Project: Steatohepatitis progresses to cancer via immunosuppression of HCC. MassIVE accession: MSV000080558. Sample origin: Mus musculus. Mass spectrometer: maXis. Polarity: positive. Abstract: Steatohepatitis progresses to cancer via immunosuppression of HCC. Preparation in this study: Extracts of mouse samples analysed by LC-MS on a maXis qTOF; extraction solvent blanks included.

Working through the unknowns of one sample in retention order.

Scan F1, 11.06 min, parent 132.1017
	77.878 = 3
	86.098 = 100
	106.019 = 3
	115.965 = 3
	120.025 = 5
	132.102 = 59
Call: Composition C6H14NO2+; not identified further.

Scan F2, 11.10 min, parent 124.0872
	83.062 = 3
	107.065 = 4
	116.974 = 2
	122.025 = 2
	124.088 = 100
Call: Best ion formula, uncertain: C6H10N3+.

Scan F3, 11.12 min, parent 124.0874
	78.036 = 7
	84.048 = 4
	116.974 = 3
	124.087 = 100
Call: Best ion formula, uncertain: C6H10N3+. A better scan would help confirm this.

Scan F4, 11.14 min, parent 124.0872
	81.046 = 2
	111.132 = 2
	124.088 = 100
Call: Best ion formula, uncertain: C6H10N3+. A better scan would help confirm this. (p = 0.68).
Assigned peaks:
- 81.046: C4H5N2+
- 124.088: precursor
Chance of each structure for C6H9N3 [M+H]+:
- 0.19 Ampyzine, CN(C)c1cnccn1
- 0.03 (1-methylpyrrol-2-yl)methyldiazene, Cn1cccc1CN=N
- 0.78 not listed

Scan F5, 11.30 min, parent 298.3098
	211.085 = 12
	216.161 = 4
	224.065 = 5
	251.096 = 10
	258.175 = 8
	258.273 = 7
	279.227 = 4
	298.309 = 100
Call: Composition C19H40NO+; not identified further.

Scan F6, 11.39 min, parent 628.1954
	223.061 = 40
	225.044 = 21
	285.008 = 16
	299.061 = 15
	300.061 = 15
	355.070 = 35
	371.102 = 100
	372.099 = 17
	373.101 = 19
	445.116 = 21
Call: Reads as siloxane background ion. (p = 0.95)

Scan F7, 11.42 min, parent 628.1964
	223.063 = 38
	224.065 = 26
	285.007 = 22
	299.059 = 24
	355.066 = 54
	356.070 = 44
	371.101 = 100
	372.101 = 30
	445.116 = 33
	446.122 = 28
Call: Reads as siloxane background ion. (p = 0.95)

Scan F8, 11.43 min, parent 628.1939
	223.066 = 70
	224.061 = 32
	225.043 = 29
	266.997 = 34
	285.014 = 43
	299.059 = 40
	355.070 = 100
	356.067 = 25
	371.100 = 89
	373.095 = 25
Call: Reads as siloxane background ion. A better scan would help confirm this. (p = 0.93)

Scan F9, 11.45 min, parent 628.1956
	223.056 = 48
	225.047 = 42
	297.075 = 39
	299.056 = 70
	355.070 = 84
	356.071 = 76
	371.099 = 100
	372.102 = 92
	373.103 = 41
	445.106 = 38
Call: Reads as siloxane background ion. A better scan would help confirm this. (p = 0.93)

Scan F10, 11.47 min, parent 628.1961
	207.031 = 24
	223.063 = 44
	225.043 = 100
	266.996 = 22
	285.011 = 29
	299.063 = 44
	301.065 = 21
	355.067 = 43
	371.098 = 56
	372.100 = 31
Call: Reads as siloxane background ion. (p = 0.95)

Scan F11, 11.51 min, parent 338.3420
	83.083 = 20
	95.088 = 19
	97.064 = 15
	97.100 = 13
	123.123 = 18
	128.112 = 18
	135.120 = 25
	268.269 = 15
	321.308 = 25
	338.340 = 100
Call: Composition C22H44NO+; not identified further. A better scan would help confirm this. Much of the strong signal is not assigned to this ion.

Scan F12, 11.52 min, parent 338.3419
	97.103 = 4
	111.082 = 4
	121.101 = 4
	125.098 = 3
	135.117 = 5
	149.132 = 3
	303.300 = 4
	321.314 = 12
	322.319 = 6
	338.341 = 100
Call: Probably FA 22:1 amide, C22H43NO, as [M+H]+.

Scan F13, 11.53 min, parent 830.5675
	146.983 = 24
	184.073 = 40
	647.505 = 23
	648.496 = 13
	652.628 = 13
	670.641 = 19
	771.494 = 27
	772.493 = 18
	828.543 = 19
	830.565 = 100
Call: Tentatively the lipid PC 40:8 (C48H80NO8P, [M+H]+). (p = 0.58).
Assigned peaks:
- 184.073: C5H15NO4P+
- 771.494: C45H72O8P+
- 772.493: C44H71NO8P+
- 830.565: precursor

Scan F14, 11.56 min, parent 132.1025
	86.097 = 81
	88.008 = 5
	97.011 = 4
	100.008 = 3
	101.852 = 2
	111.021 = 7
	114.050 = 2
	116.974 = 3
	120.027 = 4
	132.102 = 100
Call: Likely formula C6H13NO2 ([M+H]+, ion C6H14NO2+). Class: Carboxylic acids and derivatives. A better scan would help confirm this. (p = 0.89).
Assigned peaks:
- 86.097: C5H12N+
- 132.102: precursor
Chance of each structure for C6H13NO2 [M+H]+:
- 0.35 Leucine, CC(C)CC(N)C(=O)O
- 0.10 Isoleucine, CCC(C)C(N)C(=O)O
- 0.55 not listed

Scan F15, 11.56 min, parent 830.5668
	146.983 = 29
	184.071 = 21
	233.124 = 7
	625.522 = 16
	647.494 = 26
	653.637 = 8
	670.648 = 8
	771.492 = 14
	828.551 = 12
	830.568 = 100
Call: Likely formula C46H82NO8P ([M+Na]+, ion C46H82NNaO8P+). Class: Glycerophospholipids. (p = 0.75).
Assigned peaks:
- 146.983: C2H5NaO4P+
- 771.492: C43H73NaO8P+
- 830.568: precursor

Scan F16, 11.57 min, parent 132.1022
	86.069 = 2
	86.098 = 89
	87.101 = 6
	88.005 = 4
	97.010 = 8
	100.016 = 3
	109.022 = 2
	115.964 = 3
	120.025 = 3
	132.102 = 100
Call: Composition C6H14NO2+; not identified further. A better scan would help confirm this.

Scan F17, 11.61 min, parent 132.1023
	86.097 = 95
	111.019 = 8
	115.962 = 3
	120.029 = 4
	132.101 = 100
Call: [M+H]+ of C6H13NO2; a weak lead is Leucine, CC(C)CC(N)C(=O)O or something close to it. (p = 0.64).
Assigned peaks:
- 86.097: C5H12N+
- 132.101: precursor
Chance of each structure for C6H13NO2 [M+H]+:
- 0.64 Leucine, CC(C)CC(N)C(=O)O
- 0.06 Isoleucine, CCC(C)C(N)C(=O)O
- 0.30 not listed

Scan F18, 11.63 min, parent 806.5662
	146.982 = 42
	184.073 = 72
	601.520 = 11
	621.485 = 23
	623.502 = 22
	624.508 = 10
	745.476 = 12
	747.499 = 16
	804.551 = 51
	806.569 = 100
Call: Likely formula C46H80NO8P ([M+H]+, ion C46H81NO8P+). Class: Glycerophospholipids. A better scan would help confirm this. (p = 0.88).
Assigned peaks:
- 184.073: C5H15NO4P+
- 601.520: C39H69O4+
- 621.485: C34H70O7P+
- 747.499: C43H72O8P+
- 806.569: precursor

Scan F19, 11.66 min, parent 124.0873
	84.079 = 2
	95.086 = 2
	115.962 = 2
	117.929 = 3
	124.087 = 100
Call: Best ion formula, uncertain: C6H10N3+. A better scan would help confirm this.

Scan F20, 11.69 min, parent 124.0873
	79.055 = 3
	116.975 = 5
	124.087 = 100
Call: Best ion formula, uncertain: C6H10N3+. A better scan would help confirm this.

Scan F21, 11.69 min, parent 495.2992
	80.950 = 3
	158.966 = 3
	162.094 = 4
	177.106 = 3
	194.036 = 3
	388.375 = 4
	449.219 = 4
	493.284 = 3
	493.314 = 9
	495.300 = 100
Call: Composition C29H45NaO3P+; not identified further. Another ion of the same compound would help confirm this.

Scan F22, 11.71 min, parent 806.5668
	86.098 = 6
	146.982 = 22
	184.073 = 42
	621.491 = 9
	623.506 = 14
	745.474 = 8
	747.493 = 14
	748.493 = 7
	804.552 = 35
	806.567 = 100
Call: Likely formula C46H80NO8P ([M+H]+, ion C46H81NO8P+). Class: Glycerophospholipids. (p = 0.90).
Assigned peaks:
- 86.098: C5H12N+
- 184.073: C5H15NO4P+
- 621.491: C41H65O4+
- 747.493: C43H72O8P+
- 748.493: C42H71NO8P+
- 806.567: precursor

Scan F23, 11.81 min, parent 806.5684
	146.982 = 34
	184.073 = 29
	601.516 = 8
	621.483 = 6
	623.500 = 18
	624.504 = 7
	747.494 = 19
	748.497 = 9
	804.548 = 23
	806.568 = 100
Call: Composition C46H81NO8P+; not identified further. A better scan would help confirm this. (p = 0.93).
Assigned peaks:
- 184.073: C5H15NO4P+
- 621.483: C34H70O7P+
- 747.494: C43H72O8P+
- 806.568: precursor

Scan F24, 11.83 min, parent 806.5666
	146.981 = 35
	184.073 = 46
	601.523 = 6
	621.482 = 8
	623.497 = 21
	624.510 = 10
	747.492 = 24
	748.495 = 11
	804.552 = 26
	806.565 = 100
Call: No confident formula. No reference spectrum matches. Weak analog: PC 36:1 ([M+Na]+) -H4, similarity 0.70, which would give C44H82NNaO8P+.

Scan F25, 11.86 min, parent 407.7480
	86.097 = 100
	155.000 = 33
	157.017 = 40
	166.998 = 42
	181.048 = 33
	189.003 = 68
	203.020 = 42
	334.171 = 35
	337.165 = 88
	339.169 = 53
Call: Low-mass fragments fit 86.097 C5H12N+. Possible markers: 86.097 (leucine or isoleucine immonium). No confident formula. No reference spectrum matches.

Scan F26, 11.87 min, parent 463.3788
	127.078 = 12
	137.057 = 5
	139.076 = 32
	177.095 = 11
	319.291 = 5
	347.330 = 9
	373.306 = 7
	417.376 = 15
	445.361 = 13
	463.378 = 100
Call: Best ion formula, uncertain: C29H51O4+.

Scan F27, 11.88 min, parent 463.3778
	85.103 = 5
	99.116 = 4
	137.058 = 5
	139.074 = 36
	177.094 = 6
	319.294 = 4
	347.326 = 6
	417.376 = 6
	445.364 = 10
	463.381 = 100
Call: Best ion formula, uncertain: C29H51O4+.

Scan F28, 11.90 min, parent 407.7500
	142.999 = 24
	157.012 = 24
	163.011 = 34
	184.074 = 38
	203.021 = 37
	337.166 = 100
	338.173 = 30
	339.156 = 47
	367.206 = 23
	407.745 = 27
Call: Low-mass fragments fit 142.999 C5H3O5+. No confident formula. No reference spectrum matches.

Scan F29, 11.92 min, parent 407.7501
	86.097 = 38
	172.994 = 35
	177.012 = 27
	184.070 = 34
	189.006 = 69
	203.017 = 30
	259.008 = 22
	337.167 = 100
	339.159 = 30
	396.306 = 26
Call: Low-mass fragments fit 86.097 C5H12N+. Possible markers: 86.097 (leucine or isoleucine immonium). No confident formula. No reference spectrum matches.

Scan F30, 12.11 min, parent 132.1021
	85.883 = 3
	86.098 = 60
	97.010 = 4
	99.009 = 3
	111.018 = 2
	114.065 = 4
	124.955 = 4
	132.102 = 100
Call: Composition C6H14NO2+; not identified further. A better scan would help confirm this.

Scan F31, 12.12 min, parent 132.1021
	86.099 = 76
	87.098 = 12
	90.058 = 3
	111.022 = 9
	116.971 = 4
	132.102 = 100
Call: Composition C6H14NO2+; not identified further. A better scan would help confirm this.

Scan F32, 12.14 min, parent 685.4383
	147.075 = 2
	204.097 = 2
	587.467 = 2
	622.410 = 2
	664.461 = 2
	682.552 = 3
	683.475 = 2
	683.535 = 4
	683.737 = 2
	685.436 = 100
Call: Best ion formula, uncertain: C42H63NaO4P+. Another ion of the same compound would help confirm this.

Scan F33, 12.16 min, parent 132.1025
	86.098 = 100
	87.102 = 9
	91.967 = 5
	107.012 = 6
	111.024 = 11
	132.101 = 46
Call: Best ion formula, uncertain: C6H14NO2+. A better scan would help confirm this.

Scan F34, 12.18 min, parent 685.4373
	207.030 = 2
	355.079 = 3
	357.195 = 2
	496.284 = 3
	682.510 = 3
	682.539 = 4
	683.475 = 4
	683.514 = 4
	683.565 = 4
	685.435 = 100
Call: Composition C42H63NaO4P+; not identified further. Another ion of the same compound would help confirm this.
